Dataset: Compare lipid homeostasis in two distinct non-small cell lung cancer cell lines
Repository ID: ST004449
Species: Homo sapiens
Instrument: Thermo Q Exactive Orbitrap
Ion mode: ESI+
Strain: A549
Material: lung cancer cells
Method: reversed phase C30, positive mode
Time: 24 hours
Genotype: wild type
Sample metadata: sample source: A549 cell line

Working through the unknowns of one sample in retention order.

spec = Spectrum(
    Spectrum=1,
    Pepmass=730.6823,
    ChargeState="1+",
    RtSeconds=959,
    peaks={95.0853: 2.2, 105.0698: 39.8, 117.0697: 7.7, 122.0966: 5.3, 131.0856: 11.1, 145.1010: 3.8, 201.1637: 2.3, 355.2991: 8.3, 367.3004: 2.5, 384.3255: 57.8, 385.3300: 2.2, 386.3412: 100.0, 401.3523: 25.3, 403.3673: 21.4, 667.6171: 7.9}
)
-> Fragments with one fitting formula: 131.0856 C10H11+, 122.0966 C8H12N+, 117.0697 C9H9+, 105.0698 C8H9+. Formula candidates: C44H93NO4P+, score 0.18; C46H88N3O3+, score 0.11.

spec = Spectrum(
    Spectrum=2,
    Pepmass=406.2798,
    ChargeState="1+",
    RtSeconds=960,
    peaks={53.0424: 8.8, 120.9108: 10.6, 129.0181: (100.0, "C5H5O4+"), 143.8334: 10.3, 185.0808: (99.2, "C9H13O4+"), 354.4112: 13.2}
)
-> Likely formula C20H36O7 ([M+NH4]+, ion C20H40NO7+). A better scan would help confirm this. Confidence 0.93.
Candidates for C20H36O7 [M+NH4]+, with the chance of each: 0.25 CCCCCCOC(=O)C(O)(CC(=O)OCCCC)CC(=O)OCCCC; 0.13 CCCCCCOC(=O)CC(O)(CC(=O)OCCCC)C(=O)OCCCC (in silico); 0.03 tributyl 2-ethoxypropane-1,2,3-tricarboxylate, CCCCOC(=O)CC(CC(=O)OCCCC)(OCC)C(=O)OCCCC; 0.59 not listed

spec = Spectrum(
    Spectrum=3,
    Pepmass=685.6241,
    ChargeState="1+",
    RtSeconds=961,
    peaks={81.0699: 2.4, 95.0854: 2.1, 105.0698: (54.9, "C8H9+"), 117.0697: (8.7, "C9H9+"), 122.0965: (7.2, "C8H12N+"), 131.0855: (10.6, "C10H11+"), 145.1012: (4.7, "C11H13+"), 159.1163: 2.5, 184.0733: 20.7, 187.1480: 2.4, 355.2990: (8.2, "C25H39O+"), 367.3001: 2.8, 384.3258: (53.1, "C26H42NO+"), 386.3413: (100.0, "C26H44NO+"), 401.3517: (15.8, "C26H45N2O+"), 403.3677: (14.2, "C26H47N2O+"), 667.6127: 2.7}
)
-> Best ion formula, uncertain: C44H81N2O3+. Confidence 0.67.
Candidates for C44H80N2O3 [M+H]+, with the chance of each: 0.15 CCCCCCCCCCCCCCCCCC(=O)NCc1cccc(CNC(=O)CCCCCCCCCCC(O)CCCCCC)c1; 0.04 CCCCCCCCCCCCCCCCCC(=O)NCc1ccc(CNC(=O)CCCCCCCCCCC(O)CCCCCC)cc1 (in silico); 0.81 not listed

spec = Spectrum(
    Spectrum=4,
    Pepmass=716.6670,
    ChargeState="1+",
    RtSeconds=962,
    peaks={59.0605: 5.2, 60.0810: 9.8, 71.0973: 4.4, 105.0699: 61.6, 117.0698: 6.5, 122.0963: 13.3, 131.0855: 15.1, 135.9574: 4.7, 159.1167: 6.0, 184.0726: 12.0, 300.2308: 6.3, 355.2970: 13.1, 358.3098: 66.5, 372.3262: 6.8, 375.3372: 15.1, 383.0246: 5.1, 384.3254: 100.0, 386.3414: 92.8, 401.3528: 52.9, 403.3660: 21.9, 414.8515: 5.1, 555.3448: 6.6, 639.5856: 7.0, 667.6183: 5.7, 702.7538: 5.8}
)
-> Fragments with one fitting formula: 159.1167 C12H15+, 131.0855 C10H11+, 122.0963 C8H12N+, 117.0698 C9H9+, 105.0699 C8H9+, 60.0810 C3H10N+, 59.0605 C2H7N2+. Formula candidates: C43H91NO4P+, score 0.19.

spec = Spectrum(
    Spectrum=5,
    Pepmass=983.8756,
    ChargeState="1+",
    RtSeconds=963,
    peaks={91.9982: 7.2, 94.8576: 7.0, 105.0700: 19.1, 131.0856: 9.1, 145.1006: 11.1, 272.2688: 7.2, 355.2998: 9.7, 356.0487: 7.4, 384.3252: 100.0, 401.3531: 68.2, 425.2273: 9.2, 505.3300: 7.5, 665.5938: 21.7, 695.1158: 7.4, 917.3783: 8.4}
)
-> Fragments with one fitting formula: 145.1006 C11H13+, 131.0856 C10H11+, 105.0700 C8H9+.

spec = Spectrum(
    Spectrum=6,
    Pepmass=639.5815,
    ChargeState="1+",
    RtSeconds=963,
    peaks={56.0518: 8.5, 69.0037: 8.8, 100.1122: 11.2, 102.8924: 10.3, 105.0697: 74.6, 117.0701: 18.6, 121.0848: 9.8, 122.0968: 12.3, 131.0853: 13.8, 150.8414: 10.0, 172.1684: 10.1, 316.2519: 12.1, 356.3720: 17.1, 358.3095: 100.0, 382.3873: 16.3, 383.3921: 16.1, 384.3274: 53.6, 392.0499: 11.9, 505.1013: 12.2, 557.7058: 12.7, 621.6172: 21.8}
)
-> Formula candidates: C42H75N2O2+, score 0.60. Under C42H75N2O2+: fragments: 384.3274 C26H42NO+, 358.3095 C24H40NO+, 172.1684 C10H22NO+, 131.0853 C10H11+, 122.0968 C8H12N+, 117.0701 C9H9+, 105.0697 C8H9+, 100.1122 C6H14N+.

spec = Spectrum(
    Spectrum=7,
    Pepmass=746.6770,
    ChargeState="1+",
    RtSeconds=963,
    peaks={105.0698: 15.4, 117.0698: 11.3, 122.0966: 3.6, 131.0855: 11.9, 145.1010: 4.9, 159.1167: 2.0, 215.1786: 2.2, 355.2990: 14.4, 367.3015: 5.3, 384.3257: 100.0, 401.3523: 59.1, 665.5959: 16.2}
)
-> Fragments with one fitting formula: 131.0855 C10H11+, 117.0698 C9H9+, 105.0698 C8H9+. Formula candidates: C44H93NO5P+, score 0.16; C46H88N3O4+, score 0.10.

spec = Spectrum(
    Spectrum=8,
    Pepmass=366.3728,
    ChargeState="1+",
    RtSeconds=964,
    peaks={51.0821: 2.3, 57.9864: 2.6, 70.9447: 2.3, 83.0852: 3.0, 101.0595: 3.5, 102.0910: 2.6, 189.9452: 3.2, 284.2945: (100.0, "C18H38NO+ loss of C6H10"), 304.9783: 3.4, 356.1986: 2.9, 366.3723: (96.9, "C24H48NO+ precursor")}
)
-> Likely formula C24H47NO ([M+H]+, ion C24H48NO+). Confidence 0.80.
Candidates for C24H47NO [M+H]+, with the chance of each: 0.46 N-cyclohexyloctadecanamide, CCCCCCCCCCCCCCCCCC(=O)NC1CCCCC1; 0.54 not listed

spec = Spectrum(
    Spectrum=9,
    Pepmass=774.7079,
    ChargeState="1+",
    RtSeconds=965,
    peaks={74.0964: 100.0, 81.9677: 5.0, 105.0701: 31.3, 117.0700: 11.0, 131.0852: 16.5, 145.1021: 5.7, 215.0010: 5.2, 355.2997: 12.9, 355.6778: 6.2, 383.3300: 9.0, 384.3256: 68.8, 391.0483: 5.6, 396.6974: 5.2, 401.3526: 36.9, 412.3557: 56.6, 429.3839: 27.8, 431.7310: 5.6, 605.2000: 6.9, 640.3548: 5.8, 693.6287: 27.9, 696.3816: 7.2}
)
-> Fragments with one fitting formula: 131.0852 C10H11+, 117.0700 C9H9+, 105.0701 C8H9+, 74.0964 C4H12N+.

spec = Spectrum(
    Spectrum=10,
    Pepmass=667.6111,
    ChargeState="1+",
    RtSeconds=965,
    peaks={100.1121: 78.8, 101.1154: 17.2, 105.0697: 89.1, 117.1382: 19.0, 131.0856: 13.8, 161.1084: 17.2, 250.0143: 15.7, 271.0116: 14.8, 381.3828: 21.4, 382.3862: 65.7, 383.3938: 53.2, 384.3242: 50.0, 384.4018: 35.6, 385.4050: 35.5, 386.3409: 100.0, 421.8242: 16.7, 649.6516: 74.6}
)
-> Fragments with one fitting formula: 131.0856 C10H11+, 117.1382 C6H17N2+, 105.0697 C8H9+, 100.1121 C6H14N+. Formula candidates: C44H79N2O2+, score 0.25.

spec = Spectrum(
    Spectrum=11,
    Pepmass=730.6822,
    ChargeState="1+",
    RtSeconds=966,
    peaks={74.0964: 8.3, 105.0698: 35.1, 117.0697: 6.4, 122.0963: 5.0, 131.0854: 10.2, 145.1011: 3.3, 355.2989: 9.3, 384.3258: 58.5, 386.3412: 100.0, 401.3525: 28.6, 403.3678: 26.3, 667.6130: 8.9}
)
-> Fragments with one fitting formula: 131.0854 C10H11+, 117.0697 C9H9+, 105.0698 C8H9+, 74.0964 C4H12N+. Formula candidates: C44H93NO4P+, score 0.17; C46H88N3O3+, score 0.17.

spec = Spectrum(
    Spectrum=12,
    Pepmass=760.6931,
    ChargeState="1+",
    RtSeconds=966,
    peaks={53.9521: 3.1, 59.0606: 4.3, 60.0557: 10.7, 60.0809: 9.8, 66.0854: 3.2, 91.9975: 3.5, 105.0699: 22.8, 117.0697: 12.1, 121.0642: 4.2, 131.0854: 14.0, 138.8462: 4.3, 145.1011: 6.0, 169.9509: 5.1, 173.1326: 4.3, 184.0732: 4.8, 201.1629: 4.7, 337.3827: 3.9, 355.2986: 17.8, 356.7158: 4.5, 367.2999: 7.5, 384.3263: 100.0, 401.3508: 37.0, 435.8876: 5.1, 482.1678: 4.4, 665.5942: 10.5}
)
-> Fragments with one fitting formula: 145.1011 C11H13+, 131.0854 C10H11+, 117.0697 C9H9+, 105.0699 C8H9+, 60.0809 C3H10N+.

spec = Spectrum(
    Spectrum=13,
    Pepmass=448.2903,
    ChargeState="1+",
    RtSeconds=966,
    peaks={59.9221: 19.9, 61.9059: 24.6, 67.9216: 23.6, 129.0185: (100.0, "C5H5O4+"), 157.0129: (69.8, "C6H5O5+"), 185.0808: (94.0, "C9H13O4+"), 259.1534: (46.5, "C13H23O5+ loss of C9H19NO3"), 271.7363: 27.3, 369.9773: 25.1, 431.0448: 27.3, 431.9860: 26.1}
)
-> Best ion formula, uncertain: C22H42NO8+. Confidence 0.57.

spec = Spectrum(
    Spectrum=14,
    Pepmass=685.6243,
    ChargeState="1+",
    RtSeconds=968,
    peaks={95.0853: 2.2, 105.0698: (58.7, "C8H9+"), 109.1011: 2.2, 117.0700: (10.5, "C9H9+"), 122.0964: (4.9, "C8H12N+"), 131.0855: (11.2, "C10H11+"), 145.1012: 3.7, 184.0733: 9.7, 187.1487: 2.4, 355.3007: (6.7, "C25H39O+"), 367.2997: 3.2, 384.3255: (51.2, "C26H42NO+"), 386.3412: (100.0, "C26H44NO+"), 401.3524: (16.5, "C26H45N2O+"), 403.3677: (16.0, "C26H47N2O+"), 667.6210: 2.3}
)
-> Best ion formula, uncertain: C44H81N2O3+. Confidence 0.67.
Candidates for C44H80N2O3 [M+H]+, with the chance of each: 0.15 CCCCCCCCCCCCCCCCCC(=O)NCc1cccc(CNC(=O)CCCCCCCCCCC(O)CCCCCC)c1; 0.04 CCCCCCCCCCCCCCCCCC(=O)NCc1ccc(CNC(=O)CCCCCCCCCCC(O)CCCCCC)cc1 (in silico); 0.81 not listed

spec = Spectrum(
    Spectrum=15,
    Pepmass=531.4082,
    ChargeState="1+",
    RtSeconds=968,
    peaks={55.0180: 2.6, 57.0701: (22.7, "C4H9+"), 69.0698: (4.1, "C5H9+"), 71.0855: (21.2, "C5H11+"), 73.0283: (22.3, "C3H5O2+"), 77.0053: 3.3, 85.1011: (16.9, "C6H13+"), 97.1011: 3.4, 102.8863: 3.1, 105.0004: (100.0, "C3H5O2S+"), 111.1166: (5.9, "C8H15+"), 123.0110: (5.3, "C3H7O3S+"), 176.9004: 2.9, 426.3332: 3.8}
)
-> Likely CCCCCCCCCCCCOC(=O)CCSCCC(=O)OCCCCCCC(O)CCCCC or a close isomer (C30H58O5S, [M+H]+). Class: Carboxylic acids and derivatives. Confidence 0.86.
Candidates for C30H58O5S [M+H]+, with the chance of each: 0.30 Didodecyl 3,3'-sulphinylbispropionate, CCCCCCCCCCCCOC(=O)CC[S+]([O-])CCC(=O)OCCCCCCCCCCCC; 0.05 CCCCCCCCCCCCOC(=O)CCSCCC(=O)OCCCCCCC(O)CCCCC; 0.04 CCCCCCCCCCCCOC(=O)CCSCC(O)C(=O)OCCCCCCCCCCCC; 0.03 CC(C)CCCCCCCCCOC(=O)CC[S+]([O-])CCC(=O)OCCCCCCCCCC(C)C (in silico); 0.03 CCCCCCCCCCCCOC(=O)CCSCCC(=O)OCCCCCCCCCCCCO (in silico); 0.55 not listed

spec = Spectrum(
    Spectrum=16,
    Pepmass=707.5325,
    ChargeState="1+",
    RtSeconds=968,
    peaks={86.0963: (6.0, "C5H12N+"), 124.9999: 2.9, 184.0734: (100.0, "C5H15NO4P+")}
)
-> Likely formula C37H72NO8P ([M+NH4]+, ion C37H76N2O8P+). Class: Glycerophospholipids. Confidence 0.72.
